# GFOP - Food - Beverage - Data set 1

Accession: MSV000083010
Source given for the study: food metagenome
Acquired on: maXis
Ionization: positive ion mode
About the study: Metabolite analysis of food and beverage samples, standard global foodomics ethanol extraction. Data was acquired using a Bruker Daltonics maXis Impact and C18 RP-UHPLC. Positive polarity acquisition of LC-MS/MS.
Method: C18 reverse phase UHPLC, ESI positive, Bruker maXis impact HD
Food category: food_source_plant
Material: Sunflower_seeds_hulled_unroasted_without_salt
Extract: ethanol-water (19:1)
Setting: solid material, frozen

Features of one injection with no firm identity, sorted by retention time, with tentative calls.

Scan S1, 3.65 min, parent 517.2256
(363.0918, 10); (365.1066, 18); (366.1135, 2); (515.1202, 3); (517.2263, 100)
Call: Likely formula C22H38O12 ([M+Na]+, ion C22H38NaO12+). (p = 0.70).
Assigned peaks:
- m/z 517.2263 precursor
- m/z 365.1066 C12H22NaO11+
- m/z 363.0918 C14H19O11+

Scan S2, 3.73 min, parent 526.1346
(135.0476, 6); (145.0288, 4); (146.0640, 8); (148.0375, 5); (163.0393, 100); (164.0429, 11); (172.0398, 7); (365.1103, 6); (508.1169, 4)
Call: Ion formula probably C26H24NO11+. (p = 0.83).
Assigned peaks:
- m/z 172.0398 C10H6NO2+
- m/z 163.0393 C9H7O3+
- m/z 145.0288 C9H5O2+

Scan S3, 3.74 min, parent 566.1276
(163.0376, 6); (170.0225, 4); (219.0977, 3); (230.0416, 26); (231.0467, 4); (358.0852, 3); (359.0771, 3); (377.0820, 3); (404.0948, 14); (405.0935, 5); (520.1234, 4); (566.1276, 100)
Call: Tentatively O=C(C=Cc1ccc(O)c(O)c1)OC1CC(O)(C(=O)O)CC(O)C1OC(=O)CC1(O)C(=O)Nc2ccccc21 or a related isomer (C26H25NO12, [M+Na]+). (p = 0.51).
Candidates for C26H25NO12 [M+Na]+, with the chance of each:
- O=C(C=Cc1ccc(O)c(O)c1)OC1CC(O)(C(=O)O)CC(OC(=O)CC2(O)C(=O)Nc3ccccc32)C1O (26%)
- O=C(C=Cc1ccc(O)c(O)c1)OC1CC(O)(C(=O)O)CC(O)C1OC(=O)CC1(O)C(=O)Nc2ccccc21 (24%)
- O=C(C=Cc1ccc(O)c(O)c1)OC1C(O)CC(O)(C(=O)O)CC1OC(=O)CC1(O)C(=O)Nc2ccccc21 (in silico) (3%)
- not listed (47%)
Assigned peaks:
- m/z 566.1276 precursor
- m/z 520.1234 C25H23NNaO10+ loss of CH2O2
- m/z 405.0935 C21H18NaO7+
- m/z 404.0948 C17H19NNaO9+
- m/z 377.0820 C25H13O4+
- m/z 359.0771 C18H15O8+
- m/z 230.0416 C10H9NNaO4+
- m/z 163.0376 C7H8NaO3+

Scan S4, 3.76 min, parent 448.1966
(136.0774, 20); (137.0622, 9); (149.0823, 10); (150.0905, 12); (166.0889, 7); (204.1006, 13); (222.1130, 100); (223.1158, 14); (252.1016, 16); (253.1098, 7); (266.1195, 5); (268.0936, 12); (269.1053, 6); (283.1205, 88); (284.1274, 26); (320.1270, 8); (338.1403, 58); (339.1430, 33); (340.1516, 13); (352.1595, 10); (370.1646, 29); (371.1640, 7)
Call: Ion formula probably C23H30NO8+. (p = 0.52).
Assigned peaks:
- m/z 370.1646 C21H24NO5+ loss of C2H6O3
- m/z 340.1516 C17H24O7+•
- m/z 339.1430 C17H23O7+
- m/z 338.1403 C20H20NO4+
- m/z 284.1274 C17H18NO3+
- m/z 283.1205 C17H17NO3+•
- m/z 268.0936 C13H16O6+•
- m/z 252.1016 C16H14NO2+
- m/z 222.1130 C12H16NO3+
- m/z 150.0905 C9H12NO+

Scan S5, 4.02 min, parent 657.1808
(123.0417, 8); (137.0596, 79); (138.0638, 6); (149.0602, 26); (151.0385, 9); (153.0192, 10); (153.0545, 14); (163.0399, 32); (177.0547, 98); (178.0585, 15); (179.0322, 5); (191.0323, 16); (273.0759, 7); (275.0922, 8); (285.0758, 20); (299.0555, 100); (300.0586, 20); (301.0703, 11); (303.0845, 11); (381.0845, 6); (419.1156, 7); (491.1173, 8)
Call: Likely formula C32H32O15 ([M+H]+, ion C32H33O15+). (p = 0.87).
Assigned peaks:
- m/z 491.1173 C23H23O12+
- m/z 301.0703 C16H13O6+
- m/z 299.0555 C16H11O6+
- m/z 285.0758 C16H13O5+
- m/z 275.0922 C15H15O5+
- m/z 273.0759 C15H13O5+
- m/z 177.0547 C10H9O3+
- m/z 163.0399 C9H7O3+
- m/z 153.0545 C8H9O3+
- m/z 153.0192 C7H5O4+
- m/z 151.0385 C8H7O3+
- m/z 149.0602 C9H9O2+
- m/z 137.0596 C8H9O2+

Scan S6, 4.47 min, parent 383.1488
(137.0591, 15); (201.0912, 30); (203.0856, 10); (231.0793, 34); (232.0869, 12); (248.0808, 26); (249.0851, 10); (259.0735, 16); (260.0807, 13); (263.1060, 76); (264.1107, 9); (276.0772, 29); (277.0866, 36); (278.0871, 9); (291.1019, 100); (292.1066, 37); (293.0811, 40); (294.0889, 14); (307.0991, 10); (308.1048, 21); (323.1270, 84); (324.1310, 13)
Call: Likely formula C22H22O6 ([M+H]+, ion C22H23O6+). (p = 0.78).
Candidates, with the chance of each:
- COc1cc(-c2c(C)c(COC(C)=O)cc3cc(OC)c(O)cc23)ccc1O as [M+H]+ (in silico) (7%)
- COc1cc(C2Oc3c(OC)cc(C=CCO)cc3C2COC(C)=O)ccc1O as [M+H-H2O]+ (in silico) (3%)
- not listed (90%)
Assigned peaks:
- m/z 323.1270 C20H19O4+ loss of C2H4O2
- m/z 308.1048 C19H16O4+•
- m/z 294.0889 C18H14O4+•
- m/z 293.0811 C18H13O4+ loss of C4H10O2
- m/z 291.1019 C19H15O3+ loss of C3H8O3
- m/z 277.0866 C18H13O3+
- m/z 263.1060 C18H15O2+
- m/z 203.0856 C16H11+
- m/z 201.0912 C13H13O2+
- m/z 137.0591 C8H9O2+

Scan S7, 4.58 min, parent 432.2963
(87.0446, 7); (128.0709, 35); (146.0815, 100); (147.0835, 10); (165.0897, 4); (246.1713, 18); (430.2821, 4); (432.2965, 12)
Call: Ranked ion formulas (unconfirmed): C22H42NO7+ (56% of fragment height). Assuming C22H42NO7+: main product ions: 146.0815 C6H12NO3+, 128.0709 C6H10NO2+, 87.0446 C4H7O2+. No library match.

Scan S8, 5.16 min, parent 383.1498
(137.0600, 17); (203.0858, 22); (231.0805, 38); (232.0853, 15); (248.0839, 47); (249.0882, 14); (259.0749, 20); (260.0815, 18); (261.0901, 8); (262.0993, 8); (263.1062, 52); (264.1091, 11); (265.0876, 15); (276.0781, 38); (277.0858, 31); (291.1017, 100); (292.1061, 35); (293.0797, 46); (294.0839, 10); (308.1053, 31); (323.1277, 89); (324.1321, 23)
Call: Likely formula C22H22O6 ([M+H]+, ion C22H23O6+). (p = 0.78).
Candidates, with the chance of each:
- COc1cc(-c2c(C)c(COC(C)=O)cc3cc(OC)c(O)cc23)ccc1O as [M+H]+ (in silico) (7%)
- COc1cc(C2Oc3c(OC)cc(C=CCO)cc3C2COC(C)=O)ccc1O as [M+H-H2O]+ (in silico) (3%)
- not listed (90%)
Assigned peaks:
- m/z 323.1277 C20H19O4+ loss of C2H4O2
- m/z 308.1053 C19H16O4+•
- m/z 291.1017 C19H15O3+ loss of C3H8O3
- m/z 277.0858 C18H13O3+
- m/z 276.0781 C18H12O3+•
- m/z 263.1062 C18H15O2+
- m/z 248.0839 C17H12O2+•
- m/z 231.0805 C17H11O+
- m/z 203.0858 C16H11+
- m/z 137.0600 C8H9O2+

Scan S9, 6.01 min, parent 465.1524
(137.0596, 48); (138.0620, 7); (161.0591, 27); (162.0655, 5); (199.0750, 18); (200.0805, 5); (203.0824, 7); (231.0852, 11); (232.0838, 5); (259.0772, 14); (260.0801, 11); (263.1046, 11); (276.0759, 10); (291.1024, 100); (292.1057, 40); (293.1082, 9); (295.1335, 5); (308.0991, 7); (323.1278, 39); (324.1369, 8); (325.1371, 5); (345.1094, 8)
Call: Tentatively Dimeric coniferyl acetate, COc1cc(C2Oc3c(OC)cc(C=CCOC(C)=O)cc3C2COC(C)=O)ccc1O (C24H26O8, [M+Na]+). (p = 0.62).
Candidates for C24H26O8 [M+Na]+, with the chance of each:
- Dimeric coniferyl acetate, COc1cc(C2Oc3c(OC)cc(C=CCOC(C)=O)cc3C2COC(C)=O)ccc1O (62%)
- not listed (38%)
Assigned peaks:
- m/z 345.1094 C20H18NaO4+
- m/z 323.1278 C20H19O4+
- m/z 295.1335 C19H19O3+
- m/z 291.1024 C19H15O3+
- m/z 276.0759 C16H13NaO3+•
- m/z 263.1046 C16H16NaO2+
- m/z 260.0801 C16H13NaO2+•
- m/z 199.0750 C13H11O2+
- m/z 161.0591 C10H9O2+
- m/z 137.0596 C8H9O2+

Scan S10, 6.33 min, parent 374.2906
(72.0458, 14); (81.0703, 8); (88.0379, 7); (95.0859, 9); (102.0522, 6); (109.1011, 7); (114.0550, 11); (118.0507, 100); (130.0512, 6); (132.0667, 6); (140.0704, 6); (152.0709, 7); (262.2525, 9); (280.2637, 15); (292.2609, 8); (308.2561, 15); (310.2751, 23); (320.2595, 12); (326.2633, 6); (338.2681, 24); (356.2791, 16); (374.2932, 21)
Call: Likely formula C20H39NO5 ([M+H]+, ion C20H40NO5+). (p = 0.82).
Assigned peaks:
- m/z 374.2932 precursor
- m/z 356.2791 C20H38NO4+ loss of H2O
- m/z 338.2681 C20H36NO3+ loss of 2 H2O
- m/z 320.2595 C20H34NO2+ loss of 3 H2O
- m/z 310.2751 C19H36NO2+ loss of CH2O2 + H2O
- m/z 280.2637 C18H34NO+ loss of C2H6O4
- m/z 262.2525 C18H32N+
- m/z 152.0709 C8H10NO2+
- m/z 140.0704 C7H10NO2+
- m/z 118.0507 C4H8NO3+
- m/z 114.0550 C5H8NO2+
- m/z 109.1011 C8H13+
- m/z 95.0859 C7H11+
- m/z 81.0703 C6H9+

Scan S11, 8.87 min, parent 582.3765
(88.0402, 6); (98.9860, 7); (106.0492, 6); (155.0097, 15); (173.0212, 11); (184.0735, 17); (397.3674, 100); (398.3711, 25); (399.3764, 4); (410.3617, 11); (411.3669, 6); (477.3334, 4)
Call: A weak lead: LPS 22:0, C28H56NO9P, [M+H]+. (p = 0.53).
Assigned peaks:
- m/z 477.3334 C25H50O6P+
- m/z 410.3617 C25H48NO3+
- m/z 397.3674 C25H49O3+
- m/z 184.0735 C5H15NO4P+
- m/z 173.0212 C3H10O6P+
- m/z 155.0097 C3H8O5P+
- m/z 106.0492 C3H8NO3+
- m/z 88.0402 C3H6NO2+

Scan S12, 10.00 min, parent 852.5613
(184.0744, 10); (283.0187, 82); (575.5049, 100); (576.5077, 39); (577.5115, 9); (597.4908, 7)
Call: Ion formula probably C43H83NO13P+.

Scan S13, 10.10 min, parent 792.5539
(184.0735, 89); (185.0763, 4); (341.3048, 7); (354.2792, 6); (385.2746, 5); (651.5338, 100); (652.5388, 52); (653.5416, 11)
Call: Ion formula C45H79NO8P+; adduct and structure open.

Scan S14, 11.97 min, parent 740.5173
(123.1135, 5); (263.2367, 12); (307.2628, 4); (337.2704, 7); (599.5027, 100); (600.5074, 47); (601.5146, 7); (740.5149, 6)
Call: A weak lead: PE 34:1, C39H76NO8P, [M+Na]+. This ion alone may not settle the call. (p = 0.64).
Assigned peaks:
- m/z 740.5149 precursor
- m/z 599.5027 C37H68NaO4+
- m/z 337.2704 C19H38NaO3+
- m/z 307.2628 C20H35O2+
- m/z 263.2367 C18H31O+
